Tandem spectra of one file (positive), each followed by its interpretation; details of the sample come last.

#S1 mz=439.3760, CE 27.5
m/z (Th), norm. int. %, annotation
57.0704, 100, C4H9+
57.0806, 20, 
62.0908, 19, 
67.0546, 28, C5H7+
71.0859, 65, C5H11+
80.0082, 22, 
81.0699, 34, C6H9+
85.1017, 50, C6H13+
91.9512, 63, 
95.0860, 96, C7H11+
97.1020, 31, C7H13+
109.1017, 77, C8H13+
164.0130, 25, 
183.1752, 68, C12H23O+
237.8783, 23, 
380.3020, 23, 
439.3800, 53, C27H51O4+ precursor
Result: C27H51O4+; most likely C27H52O5 as [M+H-H2O]+. No structure assigned. RT 20.2 min.

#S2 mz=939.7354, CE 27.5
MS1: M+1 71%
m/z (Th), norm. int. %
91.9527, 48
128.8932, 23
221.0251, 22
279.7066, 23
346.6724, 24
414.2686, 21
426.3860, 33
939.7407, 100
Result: Best ion formula, uncertain: C60H100NaO6+. Another ion of the same compound would help confirm this. RT 20.2 min.

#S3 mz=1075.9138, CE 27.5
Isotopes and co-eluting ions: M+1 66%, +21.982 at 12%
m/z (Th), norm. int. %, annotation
86.0969, 7, C5H12N+
91.9511, 7, 
184.0738, 100, C5H15NO4P+
Result: Tentatively CCCCCC=CCC=CCCCCCCCCCCCC(=O)NC(COP(=O)([O-])OCC[N+](C)(C)C)C(C=CCCCCCCCCCCCCC)OC(=O)CCCCCCCCCC=CCCCCCCCC or a related isomer (C65H123N2O7P, [M+H]+). RT 20.1 min.

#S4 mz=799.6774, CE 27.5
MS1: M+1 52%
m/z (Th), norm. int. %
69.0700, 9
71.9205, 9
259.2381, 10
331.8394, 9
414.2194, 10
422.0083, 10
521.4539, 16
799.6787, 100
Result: Ion formula C49H92NaO6+; adduct and structure open. Another ion of the same compound would help confirm this. RT 20.1 min.

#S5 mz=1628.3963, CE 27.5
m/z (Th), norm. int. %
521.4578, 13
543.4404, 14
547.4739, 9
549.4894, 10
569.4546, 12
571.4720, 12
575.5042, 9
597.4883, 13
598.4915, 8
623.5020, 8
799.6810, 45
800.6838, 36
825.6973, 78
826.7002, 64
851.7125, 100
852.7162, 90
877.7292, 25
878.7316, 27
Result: Best ion formula, uncertain: C102H188NaO12+. Another ion of the same compound would help confirm this. Some main peaks are unassigned, so the spectrum may be mixed. RT 20.2 min.

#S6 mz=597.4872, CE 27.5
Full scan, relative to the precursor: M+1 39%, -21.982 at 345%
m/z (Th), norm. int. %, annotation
67.0544, 20, C5H7+
69.0702, 18, C5H9+
81.0701, 37, C6H9+
91.9513, 100, 
93.0700, 21, C7H9+
95.0858, 52, C7H11+
109.1017, 28, C8H13+
119.0864, 19, C9H11+
121.1021, 31, C9H13+
135.1166, 34, C10H15+
145.0321, 20, 
176.2197, 22, 
183.1204, 22, 
213.9625, 22, 
311.2582, 49, C19H35O3+
397.0065, 23, 
477.7549, 21, 
597.4854, 23, C39H65O4+ precursor
Result: Ion formula C39H65O4+; adduct and structure open. A better scan would help confirm this. RT 20.1 min.

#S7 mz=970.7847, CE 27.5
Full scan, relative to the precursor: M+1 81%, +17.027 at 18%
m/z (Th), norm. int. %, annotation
81.0703, 42, C6H9+
91.0545, 39, C7H7+
91.9537, 100, 
93.0703, 35, C7H9+
95.0859, 46, C7H11+
107.0854, 36, C8H11+
133.1021, 38, C10H13+
145.1017, 33, C11H13+
178.8892, 36, 
189.8674, 31, 
231.8285, 32, 
400.2755, 31, 
453.2357, 34, 
503.5698, 34, 
579.6611, 34, 
902.7311, 42, C58H96NO6+ loss of C5H8
Result: Best ion formula, uncertain: C63H104NO6+. RT 20.1 min.

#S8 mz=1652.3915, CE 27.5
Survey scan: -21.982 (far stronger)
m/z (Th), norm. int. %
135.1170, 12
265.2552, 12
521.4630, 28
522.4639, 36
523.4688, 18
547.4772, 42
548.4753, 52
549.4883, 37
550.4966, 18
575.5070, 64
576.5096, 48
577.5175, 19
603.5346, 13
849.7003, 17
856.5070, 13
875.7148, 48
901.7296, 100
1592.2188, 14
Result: Best ion formula, uncertain: C104H188NaO12+. Another ion of the same compound would help confirm this. Some main peaks are unassigned, so the spectrum may be mixed. RT 20.2 min.

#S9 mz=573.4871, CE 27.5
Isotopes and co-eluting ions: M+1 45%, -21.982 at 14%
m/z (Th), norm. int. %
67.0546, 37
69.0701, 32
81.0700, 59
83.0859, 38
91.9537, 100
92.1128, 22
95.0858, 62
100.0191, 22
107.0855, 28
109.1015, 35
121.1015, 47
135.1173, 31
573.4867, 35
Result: Low-mass fragments fit 135.1173 C10H15+, 121.1015 C9H13+, 109.1015 C8H13+, 95.0858 C7H11+, 83.0859 C6H11+, 81.0700 C6H9+, 69.0701 C5H9+, 67.0546 C5H7+. No confident formula. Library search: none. RT 20.1 min.

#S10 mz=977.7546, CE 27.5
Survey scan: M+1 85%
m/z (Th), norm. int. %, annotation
90.9769, 26, 
91.9480, 16, 
91.9545, 21, 
93.0703, 9, C7H9+
95.0861, 9, C7H11+
107.0862, 5, C8H11+
109.1023, 7, C8H13+
121.1019, 5, C9H13+
158.9644, 22, 
351.2337, 6, 
467.0240, 5, 
645.8119, 5, 
647.5029, 13, 
649.5163, 14, 
671.4999, 13, 
673.5143, 14, C43H70NaO4+
695.5074, 11, 
977.7596, 100, C63H102NaO6+ precursor
Result: Ion formula C63H102NaO6+; adduct and structure open. Likely class: Glycerolipids. A better scan would help confirm this. RT 20.2 min.

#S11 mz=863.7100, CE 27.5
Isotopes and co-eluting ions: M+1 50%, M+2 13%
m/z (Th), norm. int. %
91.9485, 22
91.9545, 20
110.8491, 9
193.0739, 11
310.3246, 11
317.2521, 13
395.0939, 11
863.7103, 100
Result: Ion formula C54H96NaO6+; adduct and structure open. A better scan would help confirm this. RT 20.1 min.

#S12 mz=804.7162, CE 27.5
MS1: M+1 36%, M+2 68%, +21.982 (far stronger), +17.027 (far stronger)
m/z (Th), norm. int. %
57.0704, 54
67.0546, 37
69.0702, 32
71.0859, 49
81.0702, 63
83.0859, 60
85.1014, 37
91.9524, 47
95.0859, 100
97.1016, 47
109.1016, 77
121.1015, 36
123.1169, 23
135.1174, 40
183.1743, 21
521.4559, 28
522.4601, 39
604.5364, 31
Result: Best ion formula, uncertain: C51H95O6+. RT 20.2 min.

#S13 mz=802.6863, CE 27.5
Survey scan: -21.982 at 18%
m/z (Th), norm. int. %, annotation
57.0704, 5, C4H9+
71.0860, 4, C5H11+
81.0703, 6, C6H9+
83.0857, 9, C6H11+
91.9510, 21, 
95.0858, 14, C7H11+
109.1020, 6, C8H13+
184.0742, 6, 
287.9820, 5, 
310.1731, 5, 
486.0201, 5, 
519.4296, 6, 
544.4422, 6, 
545.4432, 6, 
546.4473, 7, C32H61NNaO4+
580.5289, 7, 
602.5116, 8, C36H69NNaO4+
802.6912, 100, C48H93NNaO6+ precursor
Result: Best ion formula, uncertain: C48H93NNaO6+. Another ion of the same compound would help confirm this. RT 20.2 min.

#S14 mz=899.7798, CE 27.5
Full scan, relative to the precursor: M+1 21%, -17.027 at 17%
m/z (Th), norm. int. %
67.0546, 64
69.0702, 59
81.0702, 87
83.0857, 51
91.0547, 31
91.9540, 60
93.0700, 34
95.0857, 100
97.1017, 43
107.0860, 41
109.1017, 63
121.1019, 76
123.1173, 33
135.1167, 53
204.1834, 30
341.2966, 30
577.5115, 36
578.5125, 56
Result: Low-mass fragments fit 123.1173 C9H15+, 121.1019 C9H13+, 109.1017 C8H13+, 107.0860 C8H11+, 97.1017 C7H13+, 95.0857 C7H11+, 93.0700 C7H9+, 91.0547 C7H7+, 83.0857 C6H11+, 81.0702 C6H9+, 69.0702 C5H9+, 67.0546 C5H7+. Possible markers: 91.0547 (benzyl or tropylium). No confident formula. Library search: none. RT 20.1 min.

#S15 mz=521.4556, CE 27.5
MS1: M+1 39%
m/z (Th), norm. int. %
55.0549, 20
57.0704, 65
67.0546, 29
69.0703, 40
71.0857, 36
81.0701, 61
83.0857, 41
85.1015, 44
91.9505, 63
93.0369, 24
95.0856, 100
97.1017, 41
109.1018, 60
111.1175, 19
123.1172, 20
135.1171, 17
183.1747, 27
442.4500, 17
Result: Low-mass fragments fit 135.1171 C10H15+, 123.1172 C9H15+, 111.1175 C8H15+, 109.1018 C8H13+, 97.1017 C7H13+, 95.0856 C7H11+, 85.1015 C6H13+, 83.0857 C6H11+, 81.0701 C6H9+, 71.0857 C5H11+, 69.0703 C5H9+, 67.0546 C5H7+, 57.0704 C4H9+, 55.0549 C4H7+. No confident formula. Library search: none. RT 20.1 min.

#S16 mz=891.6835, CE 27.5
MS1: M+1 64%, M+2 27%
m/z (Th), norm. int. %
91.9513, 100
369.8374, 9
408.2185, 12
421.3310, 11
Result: Best ion formula, uncertain: C55H96KO6+. Another ion of the same compound would help confirm this. Some main peaks are unassigned, so the spectrum may be mixed. RT 20.1 min.

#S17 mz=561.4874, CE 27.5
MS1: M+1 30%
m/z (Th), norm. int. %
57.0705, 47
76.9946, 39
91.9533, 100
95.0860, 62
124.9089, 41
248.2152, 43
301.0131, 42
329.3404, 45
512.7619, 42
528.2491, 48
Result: Ion formula C36H65O4+; adduct and structure open. A better scan would help confirm this. Some main peaks are unassigned, so the spectrum may be mixed. RT 20.0 min.

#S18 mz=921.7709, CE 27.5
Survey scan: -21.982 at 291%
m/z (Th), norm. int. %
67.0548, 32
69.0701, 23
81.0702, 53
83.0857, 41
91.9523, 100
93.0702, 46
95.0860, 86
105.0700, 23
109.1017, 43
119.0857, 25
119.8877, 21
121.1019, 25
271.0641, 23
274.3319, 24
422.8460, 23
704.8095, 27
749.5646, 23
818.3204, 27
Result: Best ion formula, uncertain: C59H102NO6+. What was isolated is the M+1 isotope of that ion. RT 20.2 min.

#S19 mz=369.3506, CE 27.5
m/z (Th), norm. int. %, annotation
81.0704, 10, C6H9+
83.0855, 8, C6H11+
91.9514, 26, 
95.0856, 24, C7H11+
109.1018, 26, C8H13+
123.1173, 11, C9H15+
133.1009, 9, C10H13+
135.1172, 19, C10H15+
147.1174, 37, C11H15+
149.1333, 9, C11H17+
161.1331, 22, C12H17+
163.1491, 10, C12H19+
175.1489, 17, C13H19+
189.1647, 9, C14H21+
215.1812, 12, C16H23+
243.2107, 8, C18H27+
273.2601, 8, C20H33+ loss of C7H12
369.3526, 100, C27H45+ precursor
Result: Tentatively 5-beta-cholestan-3-beta,6-beta-diol, CC(C)CCCC(C)C1CCC2C3CC(O)C4CC(O)CCC4(C)C3CCC12C or a related isomer (C27H48O2, [M+H-2H2O]+). RT 20.2 min.

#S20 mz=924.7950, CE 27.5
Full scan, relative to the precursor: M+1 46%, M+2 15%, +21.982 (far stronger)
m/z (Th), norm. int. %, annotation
67.0545, 53, C5H7+
69.0700, 19, C5H9+
81.0700, 92, C6H9+
83.0857, 27, C6H11+
91.9514, 100, 
93.0701, 41, C7H9+
95.0858, 87, C7H11+
105.0701, 20, C8H9+
107.0862, 24, C8H11+
109.1017, 60, C8H13+
119.0858, 32, C9H11+
121.1017, 26, C9H13+
123.1174, 31, C9H15+
133.1017, 20, C10H13+
135.1173, 21, C10H15+
338.2787, 24, 
601.5141, 28, 
603.5218, 35, 
Result: Best ion formula, uncertain: C59H106NO6+. A better scan would help confirm this. RT 20.1 min.

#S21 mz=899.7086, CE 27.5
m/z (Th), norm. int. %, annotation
67.0545, 42, C5H7+
69.0702, 40, C5H9+
81.0702, 74, C6H9+
83.0858, 47, C6H11+
91.0545, 27, C7H7+
91.9517, 64, 
93.0703, 34, C7H9+
95.0859, 100, C7H11+
97.1016, 32, C7H13+
107.0858, 35, C8H11+
109.1015, 46, C8H13+
121.1019, 41, C9H13+
123.1171, 28, C9H15+
133.1015, 29, C10H13+
135.1174, 33, C10H15+
576.5049, 51, 
577.5093, 36, 
578.5115, 37, 
Result: Best ion formula, uncertain: C57H96NaO6+. The spectrum may be mixed. RT 20.2 min.

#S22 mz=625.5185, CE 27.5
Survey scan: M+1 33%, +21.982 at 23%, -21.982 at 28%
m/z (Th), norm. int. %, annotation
67.0545, 81, C5H7+
79.0545, 81, C6H7+
81.0704, 83, C6H9+
91.0544, 67, C7H7+
91.9496, 100, 
91.9543, 56, 
95.0860, 98, C7H11+
109.1020, 67, C8H13+
119.0863, 48, C9H11+
121.1022, 53, C9H13+
241.2628, 53, 
306.9108, 62, 
333.2138, 56, 
339.2916, 67, C21H39O3+
391.2292, 66, 
413.8211, 57, 
552.5472, 58, 
575.5308, 66, 
Result: Ion formula C41H69O4+; adduct and structure open. Likely class: Glycerolipids. A better scan would help confirm this. RT 20.0 min.

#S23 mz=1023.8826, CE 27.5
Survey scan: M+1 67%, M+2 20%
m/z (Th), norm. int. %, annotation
86.0967, 5, C5H12N+
91.9490, 9, 
124.9998, 5, 
184.0739, 100, C5H15NO4P+
264.2684, 5, C18H34N+
265.2717, 3, 
495.6873, 3, 
Result: Tentatively CCCCCCCCC=CCCCCCC(=O)NC(COP(=O)([O-])OCC[N+](C)(C)C)C(C=CCCCCCCCCCCC)OC(=O)CCCCCCCCCCCCCCCCCCCCCCC or a related isomer (C61H119N2O7P, [M+H]+). RT 20.1 min.

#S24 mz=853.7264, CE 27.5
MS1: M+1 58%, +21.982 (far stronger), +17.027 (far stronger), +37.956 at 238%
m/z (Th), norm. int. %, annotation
65.9344, 17, 
69.0702, 28, C5H9+
71.9314, 17, 
76.1065, 17, 
81.0702, 32, C6H9+
91.9472, 36, 
91.9527, 100, 
95.0861, 37, C7H11+
109.1018, 30, C8H13+
117.0689, 22, C9H9+
261.2236, 26, C18H29O+
287.2379, 35, C20H31O+
324.2065, 23, 
731.7463, 21, C53H95+
Result: Best ion formula, uncertain: C55H97O6+. A better scan would help confirm this. RT 20.0 min.

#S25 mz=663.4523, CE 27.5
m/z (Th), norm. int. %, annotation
91.9506, 12, 
118.0894, 7, 
142.1715, 8, 
167.8053, 7, 
262.2701, 8, 
439.2040, 23, C26H32O4P+
495.2664, 100, C30H40O4P+
517.4172, 8, 
551.3297, 42, C34H48O4P+
607.3878, 14, C38H56O4P+ loss of C4H8
617.2318, 8, 
Result: Likely Tris(2,4-di-tert-butylphenyl)phosphate, CC(C)(C)c1ccc(OP(=O)(Oc2ccc(C(C)(C)C)cc2C(C)(C)C)Oc2ccc(C(C)(C)C)cc2C(C)(C)C)c(C(C)(C)C)c1 or a close isomer (C42H63O4P, [M+H]+). RT 20.2 min.
Candidates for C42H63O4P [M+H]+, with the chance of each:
Tris(2,4-di-tert-butylphenyl)phosphate, CC(C)(C)c1ccc(OP(=O)(Oc2ccc(C(C)(C)C)cc2C(C)(C)C)Oc2ccc(C(C)(C)C)cc2C(C)(C)C)c(C(C)(C)C)c1 (0.39)
tris(3,5-ditert-butylphenyl) phosphate, CC(C)(C)c1cc(OP(=O)(Oc2cc(C(C)(C)C)cc(C(C)(C)C)c2)Oc2cc(C(C)(C)C)cc(C(C)(C)C)c2)cc(C(C)(C)C)c1 (0.04)
other (0.57)

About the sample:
Species: Mus musculus
Acquired on: Thermo Q Exactive Orbitrap
Study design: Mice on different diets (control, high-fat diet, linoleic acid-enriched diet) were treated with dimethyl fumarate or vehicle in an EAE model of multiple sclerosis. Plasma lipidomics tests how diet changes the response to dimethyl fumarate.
Medium: linoleic acid-enriched diet
Material: blood plasma
Treatment: dimethyl fumarate
Run details: chromatography: Reversed phase; Thermo Acclaim C30 (150 x 2.1mm,3um); diet: LA
Dataset: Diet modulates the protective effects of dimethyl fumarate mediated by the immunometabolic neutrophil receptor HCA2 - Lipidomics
